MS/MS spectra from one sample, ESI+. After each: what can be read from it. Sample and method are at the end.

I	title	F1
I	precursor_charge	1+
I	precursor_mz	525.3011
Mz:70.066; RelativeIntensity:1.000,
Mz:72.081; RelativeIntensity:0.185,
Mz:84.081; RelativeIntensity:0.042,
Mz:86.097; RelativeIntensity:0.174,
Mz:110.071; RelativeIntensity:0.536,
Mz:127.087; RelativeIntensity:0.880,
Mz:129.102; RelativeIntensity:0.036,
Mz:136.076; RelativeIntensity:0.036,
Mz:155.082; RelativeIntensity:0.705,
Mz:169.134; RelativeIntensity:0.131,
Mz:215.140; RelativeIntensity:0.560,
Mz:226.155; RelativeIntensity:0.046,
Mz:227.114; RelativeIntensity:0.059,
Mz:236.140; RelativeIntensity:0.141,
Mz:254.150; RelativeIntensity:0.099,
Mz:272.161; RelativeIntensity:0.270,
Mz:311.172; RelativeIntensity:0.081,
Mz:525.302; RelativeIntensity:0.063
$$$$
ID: Ion formula probably C24H41N6O7+. Estimated probability 0.72. Retention time: 195 s.
Fragment ions: 525.302 C24H41N6O7+ precursor | 311.172 C14H23N4O4+ | 272.161 C12H22N3O4+ | 254.150 C12H20N3O3+ | 236.140 C12H18N3O2+ | 227.114 C9H15N4O3+ | 226.155 C11H20N3O2+ | 215.140 C10H19N2O3+ | 169.134 C9H17N2O+ | 155.082 C7H11N2O2+ | 127.087 C6H11N2O+ | 110.071 C5H8N3+ | 86.097 C5H12N+ | 84.081 C5H10N+ | 72.081 C4H10N+ | 70.066 C4H8N+

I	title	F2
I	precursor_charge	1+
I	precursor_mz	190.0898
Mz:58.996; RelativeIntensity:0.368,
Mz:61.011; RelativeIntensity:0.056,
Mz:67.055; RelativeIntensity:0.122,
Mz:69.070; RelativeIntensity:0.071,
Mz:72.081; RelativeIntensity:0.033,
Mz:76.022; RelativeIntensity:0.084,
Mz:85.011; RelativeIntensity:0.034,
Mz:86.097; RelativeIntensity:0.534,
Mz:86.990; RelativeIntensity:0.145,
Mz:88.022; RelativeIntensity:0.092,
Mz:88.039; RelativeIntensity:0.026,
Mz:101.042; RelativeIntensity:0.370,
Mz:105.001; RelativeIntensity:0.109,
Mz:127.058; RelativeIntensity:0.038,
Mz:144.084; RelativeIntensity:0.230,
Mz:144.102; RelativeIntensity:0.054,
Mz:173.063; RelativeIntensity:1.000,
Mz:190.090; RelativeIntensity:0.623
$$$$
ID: [M+H]+ of C8H15NO2S; best candidate, uncertain: 2-(2-methylpropyl)-1,3-thiazolidine-4-carboxylic acid, CC(C)CC1NC(C(=O)O)CS1. Likely class: Carboxylic acids and derivatives. Estimated probability 0.66. Retention time: 171 s.
Possible structures for C8H15NO2S [M+H]+ (probability): 2-(2-methylpropyl)-1,3-thiazolidine-4-carboxylic acid, CC(C)CC1NC(C(=O)O)CS1 (0.66) | 2-butan-2-yl-1,3-thiazolidine-4-carboxylic acid, CCC(C)C1NC(C(=O)O)CS1 (0.05) | not listed (0.29)
Fragment ions: 190.090 C8H16NO2S+ precursor | 173.063 C8H13O2S+ (NH3 lost) | 144.102 C7H14NO2+ (CH2S lost) | 144.084 C7H14NS+ (CH2O2 lost) | 105.001 C3H5O2S+ (C5H11N lost) | 101.042 C5H9S+ (C3H7NO2 lost) | 88.022 C3H6NS+ (C5H10O2 lost) | 86.990 C3H3OS+ (C5H13NO lost) | 86.097 C5H12N+ (C3H4O2S lost) | 76.022 C2H6NS+ (C6H10O2 lost) | 69.070 C5H9+ (C3H7NO2S lost) | 67.055 C5H7+ (C3H9NO2S lost) | 61.011 C2H5S+ (C6H11NO2 lost) | 58.996 C2H3S+ (C6H13NO2 lost)

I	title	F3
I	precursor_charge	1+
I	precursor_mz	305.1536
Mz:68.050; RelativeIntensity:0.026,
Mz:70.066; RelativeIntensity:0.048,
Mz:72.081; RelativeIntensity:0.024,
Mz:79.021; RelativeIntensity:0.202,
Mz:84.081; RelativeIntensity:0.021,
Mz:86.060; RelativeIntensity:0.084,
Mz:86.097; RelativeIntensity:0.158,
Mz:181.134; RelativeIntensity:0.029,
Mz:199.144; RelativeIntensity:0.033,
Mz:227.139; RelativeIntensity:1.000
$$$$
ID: Formula candidates: C13H25N2O4S+ (score 0.76, explains 97%). Top candidate: [M+H]+ of C13H24N2O4S. Assuming C13H25N2O4S+: assigned ions: 227.139 C11H19N2O3+, 86.097 C5H12N+, 86.060 C4H8NO+, 79.021 C2H7OS+, 70.066 C4H8N+. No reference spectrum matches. Retention time: 197 s.

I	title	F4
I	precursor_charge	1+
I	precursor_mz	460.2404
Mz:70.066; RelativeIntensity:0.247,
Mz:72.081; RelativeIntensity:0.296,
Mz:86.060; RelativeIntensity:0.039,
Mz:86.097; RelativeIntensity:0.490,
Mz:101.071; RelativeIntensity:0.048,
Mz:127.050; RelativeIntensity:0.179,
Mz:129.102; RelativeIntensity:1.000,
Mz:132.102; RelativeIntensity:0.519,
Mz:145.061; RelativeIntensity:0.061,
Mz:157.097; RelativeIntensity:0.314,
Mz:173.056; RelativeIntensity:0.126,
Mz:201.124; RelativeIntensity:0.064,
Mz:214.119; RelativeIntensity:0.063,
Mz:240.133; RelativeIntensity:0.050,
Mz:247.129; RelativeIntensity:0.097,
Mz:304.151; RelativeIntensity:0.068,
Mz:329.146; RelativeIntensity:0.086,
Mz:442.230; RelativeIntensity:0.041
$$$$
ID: Ion C19H34N5O8+, likely [M+H]+ of C19H33N5O8; structure open. Estimated probability 0.88. Retention time: 198 s.
Possible structures for C19H33N5O8 [M+H]+ (probability): CC(C)CC(NC(=O)C(CC(=O)O)NC(=O)CNC(=O)C(NC(=O)CN)C(C)C)C(=O)O (in silico) (0.12) | not listed (0.88)
Fragment ions: 442.230 C19H32N5O7+ (H2O lost) | 329.146 C13H21N4O6+ (C6H13NO2 lost) | 304.151 C12H22N3O6+ (C7H12N2O2 lost) | 247.129 C10H19N2O5+ | 214.119 C9H16N3O3+ | 201.124 C9H17N2O3+ | 173.056 C6H9N2O4+ | 157.097 C7H13N2O2+ | 145.061 C5H9N2O3+ | 132.102 C6H14NO2+ | 129.102 C6H13N2O+ | 127.050 C5H7N2O2+ | 101.071 C4H9N2O+ | 86.097 C5H12N+ | 72.081 C4H10N+ | 70.066 C4H8N+

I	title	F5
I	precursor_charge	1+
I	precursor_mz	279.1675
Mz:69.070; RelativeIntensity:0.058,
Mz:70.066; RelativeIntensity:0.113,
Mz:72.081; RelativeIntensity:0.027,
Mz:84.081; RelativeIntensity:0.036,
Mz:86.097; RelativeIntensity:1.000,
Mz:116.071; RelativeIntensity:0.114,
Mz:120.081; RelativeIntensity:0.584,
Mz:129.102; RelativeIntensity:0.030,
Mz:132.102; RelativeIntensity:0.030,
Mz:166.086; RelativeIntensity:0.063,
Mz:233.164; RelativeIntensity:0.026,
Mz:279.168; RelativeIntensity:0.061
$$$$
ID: Low-mass fragments fit 116.071 C5H10NO2+, 86.097 C5H12N+, 70.066 C4H8N+, 69.070 C5H9+. Formula candidates: C10H23N4O5+ (score 0.14, explains 87%). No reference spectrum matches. Retention time: 172 s.

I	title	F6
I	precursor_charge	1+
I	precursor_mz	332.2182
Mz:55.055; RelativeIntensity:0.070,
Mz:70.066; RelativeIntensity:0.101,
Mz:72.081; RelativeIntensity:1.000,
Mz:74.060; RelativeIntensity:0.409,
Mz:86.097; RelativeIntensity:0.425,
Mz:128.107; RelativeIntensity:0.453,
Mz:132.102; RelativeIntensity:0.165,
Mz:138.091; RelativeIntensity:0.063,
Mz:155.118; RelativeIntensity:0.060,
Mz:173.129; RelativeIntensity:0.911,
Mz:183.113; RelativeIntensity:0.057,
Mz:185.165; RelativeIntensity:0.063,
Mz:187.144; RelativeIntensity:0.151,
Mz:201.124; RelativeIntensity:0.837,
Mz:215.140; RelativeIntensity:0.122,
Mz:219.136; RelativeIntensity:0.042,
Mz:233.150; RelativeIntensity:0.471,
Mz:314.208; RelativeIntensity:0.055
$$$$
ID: Ion C15H30N3O5+, likely [M+H]+ of C15H29N3O5; structure open. Estimated probability 0.96. Retention time: 167 s.
Possible structures for C15H29N3O5 [M+H]+ (probability): Thr-Val-Leu, CC(C)CC(NC(=O)C(NC(=O)C(N)C(C)O)C(C)C)C(=O)O (0.20) | Thr-Val-Ile, CCC(C)C(NC(=O)C(NC(=O)C(N)C(C)O)C(C)C)C(=O)O (0.14) | not listed (0.66)
Fragment ions: 314.208 C15H28N3O4+ (H2O lost) | 233.150 C10H21N2O4+ (C5H9NO lost) | 215.140 C10H19N2O3+ (C5H11NO2 lost) | 201.124 C9H17N2O3+ (C6H13NO2 lost) | 187.144 C9H19N2O2+ (C6H11NO3 lost) | 185.165 C10H21N2O+ (C5H9NO4 lost) | 183.113 C9H15N2O2+ (C6H15NO3 lost) | 173.129 C8H17N2O2+ (C7H13NO3 lost) | 155.118 C8H15N2O+ (C7H15NO4 lost) | 138.091 C8H12NO+ (C7H18N2O4 lost) | 132.102 C6H14NO2+ | 128.107 C7H14NO+ | 86.097 C5H12N+ | 74.060 C3H8NO+ | 72.081 C4H10N+ | 70.066 C4H8N+ | 55.055 C4H7+

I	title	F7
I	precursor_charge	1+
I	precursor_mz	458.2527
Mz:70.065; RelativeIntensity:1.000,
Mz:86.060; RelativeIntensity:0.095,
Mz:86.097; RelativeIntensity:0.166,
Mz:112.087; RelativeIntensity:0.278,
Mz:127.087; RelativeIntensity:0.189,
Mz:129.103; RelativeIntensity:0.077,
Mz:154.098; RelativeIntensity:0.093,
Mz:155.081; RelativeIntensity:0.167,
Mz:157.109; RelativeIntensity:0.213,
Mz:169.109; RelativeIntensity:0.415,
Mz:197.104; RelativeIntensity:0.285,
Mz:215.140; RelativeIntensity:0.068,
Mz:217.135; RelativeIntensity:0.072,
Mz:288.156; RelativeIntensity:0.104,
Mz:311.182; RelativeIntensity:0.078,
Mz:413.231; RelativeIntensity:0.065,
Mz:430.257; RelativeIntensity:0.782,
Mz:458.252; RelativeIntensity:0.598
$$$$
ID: Ion formula probably C22H32N7O4+. Likely class: Carboxylic acids and derivatives. Estimated probability 0.80. Retention time: 188 s.
Possible structures for C22H31N7O4 [M+H]+ (probability): N=C(N)NCCCC1NC(=O)CNC(=O)C2CCCN2C(=O)C(Cc2ccccc2)NC1=O (in silico) (0.08) | N=C(N)NCCCC1NC(=O)C(Cc2ccccc2)NC(=O)C2CCCN2C(=O)CNC1=O (in silico) (0.04) | not listed (0.88)
Fragment ions: 458.252 C22H32N7O4+ precursor | 430.257 C21H32N7O3+ (CO lost) | 413.231 C21H29N6O3+ (CH3NO lost) | 311.182 C13H23N6O3+ (C9H9NO lost) | 217.135 C13H17N2O+ | 215.140 C10H19N2O3+ | 197.104 C8H13N4O2+ | 169.109 C7H13N4O+ | 157.109 C6H13N4O+ | 155.081 C7H11N2O2+ | 154.098 C7H12N3O+ | 129.103 C6H13N2O+ | 127.087 C6H11N2O+ | 112.087 C5H10N3+ | 86.097 C5H12N+ | 86.060 C4H8NO+ | 70.065 C4H8N+

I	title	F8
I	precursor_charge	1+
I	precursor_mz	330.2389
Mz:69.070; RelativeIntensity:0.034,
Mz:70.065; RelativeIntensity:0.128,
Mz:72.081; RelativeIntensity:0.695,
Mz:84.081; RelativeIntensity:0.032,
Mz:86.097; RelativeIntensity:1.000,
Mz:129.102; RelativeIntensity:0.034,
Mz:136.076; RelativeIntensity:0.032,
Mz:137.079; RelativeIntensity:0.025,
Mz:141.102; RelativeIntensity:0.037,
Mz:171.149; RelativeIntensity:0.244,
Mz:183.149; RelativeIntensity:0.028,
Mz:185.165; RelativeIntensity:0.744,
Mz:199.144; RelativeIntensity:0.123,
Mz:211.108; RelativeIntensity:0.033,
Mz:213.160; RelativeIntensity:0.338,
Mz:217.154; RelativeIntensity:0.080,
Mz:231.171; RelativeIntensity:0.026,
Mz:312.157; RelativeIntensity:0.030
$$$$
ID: [M+H]+ of C16H31N3O4; a weak lead is Val-Val-Ile, CCC(C)C(NC(=O)C(NC(=O)C(N)C(C)C)C(C)C)C(=O)O or something close to it. Likely class: Polypeptides. Estimated probability 0.53. Retention time: 180 s.
Possible structures for C16H31N3O4 [M+H]+ (probability): Val-Val-Ile, CCC(C)C(NC(=O)C(NC(=O)C(N)C(C)C)C(C)C)C(=O)O (0.21) | Val-Ile-Val, CCC(C)C(NC(=O)C(N)C(C)C)C(=O)NC(C(=O)O)C(C)C (0.13) | not listed (0.66)
Fragment ions: 217.154 C10H21N2O3+ (C6H11NO lost) | 213.160 C11H21N2O2+ (C5H11NO2 lost) | 199.144 C10H19N2O2+ (C6H13NO2 lost) | 185.165 C10H21N2O+ (C6H11NO3 lost) | 171.149 C9H19N2O+ (C7H13NO3 lost) | 86.097 C5H12N+ | 72.081 C4H10N+ | 70.065 C4H8N+

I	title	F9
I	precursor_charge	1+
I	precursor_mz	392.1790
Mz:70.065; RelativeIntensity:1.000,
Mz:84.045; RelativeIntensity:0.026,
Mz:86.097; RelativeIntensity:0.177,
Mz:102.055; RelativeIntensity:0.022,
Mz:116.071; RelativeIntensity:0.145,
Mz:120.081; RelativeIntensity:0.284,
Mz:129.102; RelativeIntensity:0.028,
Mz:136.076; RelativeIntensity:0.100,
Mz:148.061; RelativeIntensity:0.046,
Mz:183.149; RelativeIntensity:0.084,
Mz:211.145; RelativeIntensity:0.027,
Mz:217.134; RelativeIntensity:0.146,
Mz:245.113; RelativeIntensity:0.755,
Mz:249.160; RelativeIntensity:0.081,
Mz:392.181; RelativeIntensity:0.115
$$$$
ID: Low-mass fragments fit 136.076 C8H10NO+, 120.081 C8H10N+, 116.071 C5H10NO2+, 86.097 C5H12N+, 70.065 C4H8N+. Formula: undetermined. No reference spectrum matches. Retention time: 177 s.

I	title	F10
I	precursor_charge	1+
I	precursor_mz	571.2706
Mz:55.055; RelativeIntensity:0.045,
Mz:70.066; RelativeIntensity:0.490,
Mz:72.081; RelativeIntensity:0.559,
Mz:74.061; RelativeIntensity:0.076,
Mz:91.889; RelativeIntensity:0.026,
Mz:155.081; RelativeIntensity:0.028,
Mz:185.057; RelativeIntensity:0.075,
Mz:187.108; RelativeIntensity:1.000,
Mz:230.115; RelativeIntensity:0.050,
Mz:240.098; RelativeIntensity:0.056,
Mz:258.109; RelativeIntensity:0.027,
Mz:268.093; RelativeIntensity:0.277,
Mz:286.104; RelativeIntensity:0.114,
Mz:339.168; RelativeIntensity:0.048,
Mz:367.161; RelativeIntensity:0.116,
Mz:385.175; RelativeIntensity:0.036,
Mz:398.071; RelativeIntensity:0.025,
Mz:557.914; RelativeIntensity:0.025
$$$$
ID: Ion formula probably C24H39N6O10+. Estimated probability 0.64. Retention time: 167 s.
Fragment ions: 367.161 C16H23N4O6+ | 286.104 C11H16N3O6+ | 268.093 C11H14N3O5+ | 240.098 C10H14N3O4+ | 230.115 C9H16N3O4+ | 187.108 C8H15N2O3+ | 74.061 C3H8NO+ | 72.081 C4H10N+ | 70.066 C4H8N+ | 55.055 C4H7+

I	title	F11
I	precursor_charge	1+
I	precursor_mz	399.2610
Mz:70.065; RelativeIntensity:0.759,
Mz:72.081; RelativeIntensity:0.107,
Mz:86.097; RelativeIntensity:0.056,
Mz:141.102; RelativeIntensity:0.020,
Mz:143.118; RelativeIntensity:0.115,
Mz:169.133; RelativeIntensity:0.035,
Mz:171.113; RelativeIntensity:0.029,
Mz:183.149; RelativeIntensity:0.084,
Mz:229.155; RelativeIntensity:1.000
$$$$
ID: [M+H]+ of C19H34N4O5; a weak lead is CCC(C)C(NC(=O)C1CCCN1C(=O)C(NC(=O)C(C)N)C(C)C)C(=O)O or something close to it. Estimated probability 0.52. Retention time: 201 s.
Possible structures for C19H34N4O5 [M+H]+ (probability): CCC(C)C(NC(=O)C1CCCN1C(=O)C(NC(=O)C(C)N)C(C)C)C(=O)O (0.36) | CC(C)CC(NC(=O)C1CCCN1C(=O)C(NC(=O)C(C)N)C(C)C)C(=O)O (in silico) (0.03) | not listed (0.61)
Fragment ions: 229.155 C11H21N2O3+ (C8H14N2O2 lost) | 183.149 C10H19N2O+ | 143.118 C7H15N2O+ | 86.097 C5H12N+ | 72.081 C4H10N+ | 70.065 C4H8N+

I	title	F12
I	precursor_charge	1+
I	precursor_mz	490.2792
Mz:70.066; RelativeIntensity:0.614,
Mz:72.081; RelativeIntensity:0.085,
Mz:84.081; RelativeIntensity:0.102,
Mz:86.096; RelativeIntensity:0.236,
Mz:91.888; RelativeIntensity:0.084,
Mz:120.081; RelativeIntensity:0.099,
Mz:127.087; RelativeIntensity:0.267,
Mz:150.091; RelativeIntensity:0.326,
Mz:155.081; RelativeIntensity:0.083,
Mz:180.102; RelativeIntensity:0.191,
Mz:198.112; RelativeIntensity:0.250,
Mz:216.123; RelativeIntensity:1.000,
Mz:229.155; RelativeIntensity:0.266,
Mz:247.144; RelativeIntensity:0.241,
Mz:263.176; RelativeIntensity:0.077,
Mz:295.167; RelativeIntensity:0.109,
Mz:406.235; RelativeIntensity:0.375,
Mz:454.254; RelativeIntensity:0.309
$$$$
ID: Low-mass fragments fit 155.081 C7H11N2O2+, 150.091 C9H12NO+, 127.087 C6H11N2O+, 120.081 C8H10N+, 86.096 C5H12N+, 84.081 C5H10N+, 72.081 C4H10N+, 70.066 C4H8N+. Formula: undetermined. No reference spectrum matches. Retention time: 163 s.

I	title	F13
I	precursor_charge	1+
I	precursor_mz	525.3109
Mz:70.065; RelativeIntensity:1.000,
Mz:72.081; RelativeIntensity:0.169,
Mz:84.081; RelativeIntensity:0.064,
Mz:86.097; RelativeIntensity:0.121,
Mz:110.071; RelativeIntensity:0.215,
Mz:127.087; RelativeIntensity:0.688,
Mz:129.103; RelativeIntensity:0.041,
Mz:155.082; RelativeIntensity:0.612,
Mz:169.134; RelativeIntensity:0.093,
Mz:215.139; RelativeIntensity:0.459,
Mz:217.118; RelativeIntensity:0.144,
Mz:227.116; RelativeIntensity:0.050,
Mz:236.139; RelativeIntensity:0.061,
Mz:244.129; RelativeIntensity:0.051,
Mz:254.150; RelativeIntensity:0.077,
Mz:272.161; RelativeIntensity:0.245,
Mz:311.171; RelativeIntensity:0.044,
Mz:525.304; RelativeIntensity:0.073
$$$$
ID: Low-mass fragments fit 169.134 C9H17N2O+, 155.082 C7H11N2O2+, 127.087 C6H11N2O+, 110.071 C5H8N3+, 86.097 C5H12N+, 84.081 C5H10N+, 72.081 C4H10N+, 70.065 C4H8N+. Formula candidates: C26H45N4O5S+ (score 0.21, explains 94%). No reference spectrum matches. Retention time: 199 s.

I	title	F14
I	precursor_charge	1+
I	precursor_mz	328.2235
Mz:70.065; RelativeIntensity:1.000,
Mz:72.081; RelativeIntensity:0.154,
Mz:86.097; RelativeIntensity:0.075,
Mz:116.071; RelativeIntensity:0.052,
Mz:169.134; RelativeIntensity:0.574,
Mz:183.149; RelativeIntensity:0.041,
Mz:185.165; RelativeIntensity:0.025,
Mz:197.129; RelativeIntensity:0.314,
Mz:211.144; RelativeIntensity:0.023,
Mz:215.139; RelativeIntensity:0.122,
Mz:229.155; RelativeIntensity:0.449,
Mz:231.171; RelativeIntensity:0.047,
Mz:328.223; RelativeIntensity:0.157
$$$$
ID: [M+H]+ of C16H29N3O4; a weak lead is Diprotin B, CC(C)CC(NC(=O)C1CCCN1C(=O)C(N)C(C)C)C(=O)O or something close to it. Likely class: Carboxylic acids and derivatives. Estimated probability 0.52. Retention time: 168 s.
Possible structures for C16H29N3O4 [M+H]+ (probability): Diprotin B, CC(C)CC(NC(=O)C1CCCN1C(=O)C(N)C(C)C)C(=O)O (0.30) | CCC(C)C(NC(=O)C1CCCN1C(=O)C(N)C(C)C)C(=O)O (0.11) | not listed (0.59)
Fragment ions: 328.223 C16H30N3O4+ precursor | 231.171 C11H23N2O3+ (C5H7NO lost) | 229.155 C11H21N2O3+ (C5H9NO lost) | 215.139 C10H19N2O3+ (C6H11NO lost) | 197.129 C10H17N2O2+ (C6H13NO2 lost) | 183.149 C10H19N2O+ (C6H11NO3 lost) | 169.134 C9H17N2O+ (C7H13NO3 lost) | 116.071 C5H10NO2+ | 86.097 C5H12N+ | 72.081 C4H10N+ | 70.065 C4H8N+

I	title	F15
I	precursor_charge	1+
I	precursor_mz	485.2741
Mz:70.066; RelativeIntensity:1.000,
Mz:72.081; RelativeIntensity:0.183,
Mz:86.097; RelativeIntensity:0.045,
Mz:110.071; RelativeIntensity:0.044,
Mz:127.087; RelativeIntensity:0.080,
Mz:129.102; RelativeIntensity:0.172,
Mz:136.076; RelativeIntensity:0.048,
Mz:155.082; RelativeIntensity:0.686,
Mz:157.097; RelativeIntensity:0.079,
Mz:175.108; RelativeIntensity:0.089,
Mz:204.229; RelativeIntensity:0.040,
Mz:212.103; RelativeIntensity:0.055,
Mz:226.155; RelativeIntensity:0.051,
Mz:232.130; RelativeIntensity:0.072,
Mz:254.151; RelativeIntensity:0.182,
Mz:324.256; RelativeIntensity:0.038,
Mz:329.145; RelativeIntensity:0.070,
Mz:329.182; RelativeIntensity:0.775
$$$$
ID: Ion formula probably C21H37N6O7+. This scan alone may not settle the call. Estimated probability 0.69. Retention time: 167 s.
Fragment ions: 329.182 C14H25N4O5+ (C7H12N2O2 lost) | 329.145 C13H21N4O6+ (C8H16N2O lost) | 254.151 C12H20N3O3+ | 232.130 C9H18N3O4+ | 226.155 C11H20N3O2+ | 212.103 C9H14N3O3+ | 175.108 C7H15N2O3+ | 157.097 C7H13N2O2+ | 155.082 C7H11N2O2+ | 136.076 C8H10NO+ | 129.102 C6H13N2O+ | 127.087 C6H11N2O+ | 110.071 C5H8N3+ | 86.097 C5H12N+ | 72.081 C4H10N+ | 70.066 C4H8N+

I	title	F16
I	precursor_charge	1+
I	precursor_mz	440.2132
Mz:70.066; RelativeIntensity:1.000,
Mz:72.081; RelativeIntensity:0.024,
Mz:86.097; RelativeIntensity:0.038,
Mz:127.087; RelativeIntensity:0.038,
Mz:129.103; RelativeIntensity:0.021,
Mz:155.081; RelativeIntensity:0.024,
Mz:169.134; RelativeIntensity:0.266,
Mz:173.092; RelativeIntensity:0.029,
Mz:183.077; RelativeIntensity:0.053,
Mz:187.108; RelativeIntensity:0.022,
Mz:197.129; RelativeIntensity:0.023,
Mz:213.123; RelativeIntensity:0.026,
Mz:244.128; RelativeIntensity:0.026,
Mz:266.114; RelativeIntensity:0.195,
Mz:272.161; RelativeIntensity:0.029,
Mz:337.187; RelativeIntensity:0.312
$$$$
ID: Ion C19H30N5O7+, likely [M+H]+ of C19H29N5O7; structure open. Likely class: Polypeptides. This scan alone may not settle the call. Estimated probability 0.84. Retention time: 172 s.
Possible structures for C19H29N5O7 [M+H]+ (probability): CC(C)C(NC(=O)C1CCCN1C(=O)CNC(=O)C1CCC(=O)N1)C(=O)NCC(=O)O (in silico) (0.18) | not listed (0.82)
Fragment ions: 337.187 C16H25N4O4+ (C3H5NO3 lost) | 266.114 C12H16N3O4+ (C7H14N2O3 lost) | 183.077 C8H11N2O3+ | 169.134 C9H17N2O+ | 70.066 C4H8N+

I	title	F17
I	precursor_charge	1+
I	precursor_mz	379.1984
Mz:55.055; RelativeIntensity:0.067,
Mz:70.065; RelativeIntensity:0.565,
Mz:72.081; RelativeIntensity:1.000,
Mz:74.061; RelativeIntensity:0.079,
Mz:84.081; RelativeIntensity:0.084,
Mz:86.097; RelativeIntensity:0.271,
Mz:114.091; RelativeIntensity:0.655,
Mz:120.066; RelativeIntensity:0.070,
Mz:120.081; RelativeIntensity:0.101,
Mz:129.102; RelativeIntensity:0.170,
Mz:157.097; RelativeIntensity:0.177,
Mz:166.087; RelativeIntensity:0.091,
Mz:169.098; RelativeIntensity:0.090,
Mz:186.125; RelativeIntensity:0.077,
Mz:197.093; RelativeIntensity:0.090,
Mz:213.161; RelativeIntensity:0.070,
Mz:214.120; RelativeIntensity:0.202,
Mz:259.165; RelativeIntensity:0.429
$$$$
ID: [M+H]+ of C18H26N4O5; a weak lead is Val-Asn-Phe, CC(C)C(N)C(=O)NC(CC(N)=O)C(=O)NC(Cc1ccccc1)C(=O)O or something close to it. This scan alone may not settle the call. Estimated probability 0.59. Retention time: 197 s.
Possible structures for C18H26N4O5 [M+H]+ (probability): Val-Asn-Phe, CC(C)C(N)C(=O)NC(CC(N)=O)C(=O)NC(Cc1ccccc1)C(=O)O (0.59) | not listed (0.41)
Fragment ions: 259.165 C12H23N2O4+ (C6H4N2O lost) | 214.120 C9H16N3O3+ (C9H11NO2 lost) | 213.161 C11H21N2O2+ (C7H6N2O3 lost) | 197.093 C9H13N2O3+ (C9H14N2O2 lost) | 169.098 C8H13N2O2+ | 166.087 C9H12NO2+ | 157.097 C7H13N2O2+ | 129.102 C6H13N2O+ | 120.081 C8H10N+ | 120.066 C4H10NO3+ | 114.091 C6H12NO+ | 86.097 C5H12N+ | 84.081 C5H10N+ | 74.061 C3H8NO+ | 72.081 C4H10N+ | 70.065 C4H8N+ | 55.055 C4H7+

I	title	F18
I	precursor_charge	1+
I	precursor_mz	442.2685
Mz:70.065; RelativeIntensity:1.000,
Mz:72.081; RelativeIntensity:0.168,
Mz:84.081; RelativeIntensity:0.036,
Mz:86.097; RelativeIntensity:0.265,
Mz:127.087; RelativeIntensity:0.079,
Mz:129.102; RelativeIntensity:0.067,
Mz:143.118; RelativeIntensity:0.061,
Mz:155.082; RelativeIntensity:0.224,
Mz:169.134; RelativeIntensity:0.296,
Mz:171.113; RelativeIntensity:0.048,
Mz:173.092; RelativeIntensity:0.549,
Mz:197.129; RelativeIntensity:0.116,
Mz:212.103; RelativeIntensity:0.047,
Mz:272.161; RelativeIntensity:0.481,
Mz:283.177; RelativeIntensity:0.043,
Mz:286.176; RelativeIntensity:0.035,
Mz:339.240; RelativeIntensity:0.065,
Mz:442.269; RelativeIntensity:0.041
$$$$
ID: [M+H]+ of C20H35N5O6; a weak lead is CCC(C)C(N)C(=O)N1CCCC1C(=O)NCC(=O)NC(C(=O)NCC(=O)O)C(C)C or something close to it. Likely class: Polypeptides. Estimated probability 0.51. Retention time: 181 s.
Fragment ions: 442.269 C20H36N5O6+ precursor | 339.240 C17H31N4O3+ (C3H5NO3 lost) | 283.177 C13H23N4O3+ (C7H13NO3 lost) | 272.161 C12H22N3O4+ (C8H14N2O2 lost) | 212.103 C9H14N3O3+ | 197.129 C10H17N2O2+ | 173.092 C7H13N2O3+ | 171.113 C8H15N2O2+ | 169.134 C9H17N2O+ | 155.082 C7H11N2O2+ | 143.118 C7H15N2O+ | 129.102 C6H13N2O+ | 127.087 C6H11N2O+ | 86.097 C5H12N+ | 72.081 C4H10N+ | 70.065 C4H8N+

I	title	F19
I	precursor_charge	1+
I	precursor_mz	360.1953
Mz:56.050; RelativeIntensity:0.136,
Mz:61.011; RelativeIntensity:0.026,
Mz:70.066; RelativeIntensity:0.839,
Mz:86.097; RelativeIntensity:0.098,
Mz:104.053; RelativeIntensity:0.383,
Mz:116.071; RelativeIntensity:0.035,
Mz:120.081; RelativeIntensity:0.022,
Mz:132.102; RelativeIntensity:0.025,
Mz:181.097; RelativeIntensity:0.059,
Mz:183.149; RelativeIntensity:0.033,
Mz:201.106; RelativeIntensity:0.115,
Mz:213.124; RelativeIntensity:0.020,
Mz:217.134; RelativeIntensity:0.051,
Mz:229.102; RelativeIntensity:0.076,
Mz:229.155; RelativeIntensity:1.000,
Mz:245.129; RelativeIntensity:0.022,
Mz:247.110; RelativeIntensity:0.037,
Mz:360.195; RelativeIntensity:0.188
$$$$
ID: Ion C16H30N3O4S+, likely [M+H]+ of C16H29N3O4S; structure open. Estimated probability 0.90. Retention time: 189 s.
Possible structures for C16H29N3O4S [M+H]+ (probability): Met-Pro-Leu, CSCCC(N)C(=O)N1CCCC1C(=O)NC(CC(C)C)C(=O)O (0.20) | Met-Pro-Ile, CCC(C)C(NC(=O)C1CCCN1C(=O)C(N)CCSC)C(=O)O (0.17) | not listed (0.63)
Fragment ions: 360.195 C16H30N3O4S+ precursor | 229.155 C11H21N2O3+ (C5H9NOS lost) | 217.134 C13H17N2O+ (C3H13NO3S lost) | 201.106 C9H17N2OS+ (C7H13NO3 lost) | 181.097 C9H13N2O2+ (C7H17NO2S lost) | 104.053 C4H10NS+ | 86.097 C5H12N+ | 70.066 C4H8N+ | 56.050 C3H6N+

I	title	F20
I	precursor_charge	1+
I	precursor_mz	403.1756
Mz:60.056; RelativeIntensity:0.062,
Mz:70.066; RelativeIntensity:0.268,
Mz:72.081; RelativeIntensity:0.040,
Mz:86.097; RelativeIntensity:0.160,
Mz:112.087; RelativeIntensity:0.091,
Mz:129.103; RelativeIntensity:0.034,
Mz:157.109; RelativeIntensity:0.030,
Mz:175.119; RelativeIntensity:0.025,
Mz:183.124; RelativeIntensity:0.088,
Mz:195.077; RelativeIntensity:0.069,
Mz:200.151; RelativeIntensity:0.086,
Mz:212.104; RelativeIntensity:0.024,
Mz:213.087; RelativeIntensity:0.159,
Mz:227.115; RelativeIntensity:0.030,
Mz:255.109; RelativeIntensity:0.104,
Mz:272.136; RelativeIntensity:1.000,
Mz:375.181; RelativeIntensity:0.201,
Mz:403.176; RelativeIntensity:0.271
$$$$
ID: Ion formula probably C15H27N6O5S+. Estimated probability 0.64. Retention time: 173 s.
Possible structures for C15H28N6O6S [M+H-H2O]+ (probability): Arg-Asp-Met, CSCCC(NC(=O)C(CC(=O)O)NC(=O)C(N)CCCN=C(N)N)C(=O)O (0.47) | not listed (0.53)
Fragment ions: 403.176 C15H27N6O5S+ precursor | 375.181 C14H27N6O4S+ (CO lost) | 272.136 C10H18N5O4+ (C5H9NOS lost) | 255.109 C10H15N4O4+ (C5H12N2OS lost) | 213.087 C9H13N2O4+ (C6H14N4OS lost) | 200.151 C8H18N5O+ | 195.077 C9H11N2O3+ | 183.124 C8H15N4O+ | 112.087 C5H10N3+ | 86.097 C5H12N+ | 72.081 C4H10N+ | 70.066 C4H8N+

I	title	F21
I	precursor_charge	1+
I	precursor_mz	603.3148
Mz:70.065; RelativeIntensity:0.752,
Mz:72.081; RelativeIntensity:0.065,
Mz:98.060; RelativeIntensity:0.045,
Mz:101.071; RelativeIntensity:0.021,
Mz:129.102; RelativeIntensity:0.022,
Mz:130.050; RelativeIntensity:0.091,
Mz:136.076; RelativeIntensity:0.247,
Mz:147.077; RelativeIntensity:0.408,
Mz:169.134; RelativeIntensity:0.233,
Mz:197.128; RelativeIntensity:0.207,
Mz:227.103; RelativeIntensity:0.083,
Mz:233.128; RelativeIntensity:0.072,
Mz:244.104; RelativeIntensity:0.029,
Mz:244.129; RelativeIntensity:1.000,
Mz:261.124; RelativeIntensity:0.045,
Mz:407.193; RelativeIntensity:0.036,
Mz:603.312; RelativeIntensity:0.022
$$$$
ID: [M+H]+ of C29H42N6O8; probably CC(C)C(N)C(=O)N1CCCC1C(=O)NC(Cc1ccc(O)cc1)C(=O)N1CCCC1C(=O)NC(CCC(N)=O)C(=O)O or a near isomer. Likely class: Polypeptides. Estimated probability 0.78. Retention time: 187 s.
Possible structures for C29H42N6O8 [M+H]+ (probability): CC(C)C(N)C(=O)N1CCCC1C(=O)NC(Cc1ccc(O)cc1)C(=O)N1CCCC1C(=O)NC(CCC(N)=O)C(=O)O (0.78) | not listed (0.22)
Fragment ions: 603.312 C29H43N6O8+ precursor | 261.124 C14H17N2O3+ | 244.129 C10H18N3O4+ | 233.128 C13H17N2O2+ | 227.103 C10H15N2O4+ | 197.128 C10H17N2O2+ | 169.134 C9H17N2O+ | 147.077 C5H11N2O3+ | 136.076 C8H10NO+ | 130.050 C5H8NO3+ | 98.060 C5H8NO+ | 72.081 C4H10N+ | 70.065 C4H8N+

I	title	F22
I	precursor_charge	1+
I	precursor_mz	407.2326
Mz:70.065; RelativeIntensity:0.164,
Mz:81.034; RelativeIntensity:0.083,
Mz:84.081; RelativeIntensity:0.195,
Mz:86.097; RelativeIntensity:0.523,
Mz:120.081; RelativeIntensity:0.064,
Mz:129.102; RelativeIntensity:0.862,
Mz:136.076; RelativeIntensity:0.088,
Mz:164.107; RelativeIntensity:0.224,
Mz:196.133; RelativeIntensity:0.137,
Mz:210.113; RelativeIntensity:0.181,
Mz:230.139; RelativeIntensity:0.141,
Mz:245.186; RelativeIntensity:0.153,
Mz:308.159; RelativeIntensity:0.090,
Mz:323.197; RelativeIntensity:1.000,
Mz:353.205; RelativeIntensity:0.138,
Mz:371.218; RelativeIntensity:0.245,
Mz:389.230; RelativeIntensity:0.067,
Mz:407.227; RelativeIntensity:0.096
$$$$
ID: Low-mass fragments fit 164.107 C10H14NO+, 136.076 C8H10NO+, 129.102 C6H13N2O+, 120.081 C8H10N+, 86.097 C5H12N+, 84.081 C5H10N+, 81.034 C5H5O+, 70.065 C4H8N+. Formula candidates: C17H35N4O5S+ (score 0.31, explains 81%). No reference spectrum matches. Retention time: 163 s.

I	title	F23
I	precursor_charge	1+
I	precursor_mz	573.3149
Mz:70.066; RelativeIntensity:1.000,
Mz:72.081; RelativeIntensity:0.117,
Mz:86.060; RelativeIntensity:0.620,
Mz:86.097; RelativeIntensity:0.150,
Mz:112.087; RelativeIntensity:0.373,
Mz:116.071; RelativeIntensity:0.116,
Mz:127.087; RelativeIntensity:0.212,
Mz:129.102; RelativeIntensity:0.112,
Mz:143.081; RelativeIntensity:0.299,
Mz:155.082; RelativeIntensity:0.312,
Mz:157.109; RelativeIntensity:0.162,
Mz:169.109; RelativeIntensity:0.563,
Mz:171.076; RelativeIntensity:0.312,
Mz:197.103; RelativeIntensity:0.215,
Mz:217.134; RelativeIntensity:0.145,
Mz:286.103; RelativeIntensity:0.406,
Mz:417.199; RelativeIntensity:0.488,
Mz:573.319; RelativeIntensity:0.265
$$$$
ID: [M+H]+ of C27H40N8O6; a weak lead is NC(N)=NCCCC(N)C(=O)NCC(=O)N1CCCC1C(=O)NC(Cc1ccccc1)C(=O)N1CCCC1C(=O)O or something close to it. Estimated probability 0.52. Retention time: 189 s.
Possible structures for C27H40N8O6 [M+H]+ (probability): NC(N)=NCCCC(N)C(=O)NCC(=O)N1CCCC1C(=O)NC(Cc1ccccc1)C(=O)N1CCCC1C(=O)O (0.42) | not listed (0.58)
Fragment ions: 573.319 C27H41N8O6+ precursor | 417.199 C18H25N8O4+ (C9H16O2 lost) | 286.103 C11H16N3O6+ | 217.134 C13H17N2O+ | 171.076 C7H11N2O3+ | 169.109 C7H13N4O+ | 157.109 C6H13N4O+ | 155.082 C7H11N2O2+ | 143.081 C6H11N2O2+ | 129.102 C6H13N2O+ | 127.087 C6H11N2O+ | 116.071 C5H10NO2+ | 112.087 C5H10N3+ | 86.097 C5H12N+ | 86.060 C4H8NO+ | 72.081 C4H10N+ | 70.066 C4H8N+

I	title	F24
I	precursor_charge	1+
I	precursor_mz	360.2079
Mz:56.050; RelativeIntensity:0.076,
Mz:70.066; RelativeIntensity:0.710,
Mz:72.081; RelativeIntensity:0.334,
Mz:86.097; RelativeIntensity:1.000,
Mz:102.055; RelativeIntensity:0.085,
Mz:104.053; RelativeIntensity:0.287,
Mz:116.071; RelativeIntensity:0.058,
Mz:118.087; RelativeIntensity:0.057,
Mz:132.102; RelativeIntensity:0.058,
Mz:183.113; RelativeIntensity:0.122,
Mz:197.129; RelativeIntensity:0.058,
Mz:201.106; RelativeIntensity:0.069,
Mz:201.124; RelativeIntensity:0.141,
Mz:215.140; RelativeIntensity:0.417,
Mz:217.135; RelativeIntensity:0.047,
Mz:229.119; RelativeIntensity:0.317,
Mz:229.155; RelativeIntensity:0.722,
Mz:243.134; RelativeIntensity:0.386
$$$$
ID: Low-mass fragments fit 132.102 C6H14NO2+, 118.087 C5H12NO2+, 116.071 C5H10NO2+, 102.055 C4H8NO2+, 86.097 C5H12N+, 72.081 C4H10N+, 70.066 C4H8N+, 56.050 C3H6N+. Formula: undetermined. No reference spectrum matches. Retention time: 158 s.

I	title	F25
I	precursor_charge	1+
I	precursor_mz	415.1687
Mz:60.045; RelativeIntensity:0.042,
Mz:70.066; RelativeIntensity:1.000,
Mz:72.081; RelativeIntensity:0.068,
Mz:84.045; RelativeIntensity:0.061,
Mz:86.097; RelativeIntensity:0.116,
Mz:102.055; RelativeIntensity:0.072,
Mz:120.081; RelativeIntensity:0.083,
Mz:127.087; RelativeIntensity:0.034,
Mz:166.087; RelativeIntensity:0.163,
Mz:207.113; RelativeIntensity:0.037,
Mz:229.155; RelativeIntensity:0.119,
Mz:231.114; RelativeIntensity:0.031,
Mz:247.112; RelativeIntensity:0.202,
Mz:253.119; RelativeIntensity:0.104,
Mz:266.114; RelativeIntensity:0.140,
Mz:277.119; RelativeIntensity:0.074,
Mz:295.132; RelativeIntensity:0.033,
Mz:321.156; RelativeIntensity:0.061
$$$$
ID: Low-mass fragments fit 166.087 C9H12NO2+, 120.081 C8H10N+, 102.055 C4H8NO2+, 86.097 C5H12N+, 84.045 C4H6NO+, 72.081 C4H10N+, 70.066 C4H8N+. Formula: undetermined. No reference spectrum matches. Retention time: 169 s.

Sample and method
Species: Bacteroides thetaiotaomicron
Mass spectrometer: Q Exactive
Preparation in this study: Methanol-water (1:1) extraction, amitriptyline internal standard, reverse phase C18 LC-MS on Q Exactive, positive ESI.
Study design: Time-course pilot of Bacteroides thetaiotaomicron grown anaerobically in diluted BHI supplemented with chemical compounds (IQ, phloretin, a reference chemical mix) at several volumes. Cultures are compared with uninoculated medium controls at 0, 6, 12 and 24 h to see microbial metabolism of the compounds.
This injection: material: culture supernatant; strain: VPI-5482; method: C18 reverse phase, positive ESI, Q Exactive; medium: diluted BHI; setting: anaerobic; treatment: IQ; dose: 10 uL; extract: methanol-water (1:1); time: 12 h
Title: Bacteroides thetaiotaomicron
Tags: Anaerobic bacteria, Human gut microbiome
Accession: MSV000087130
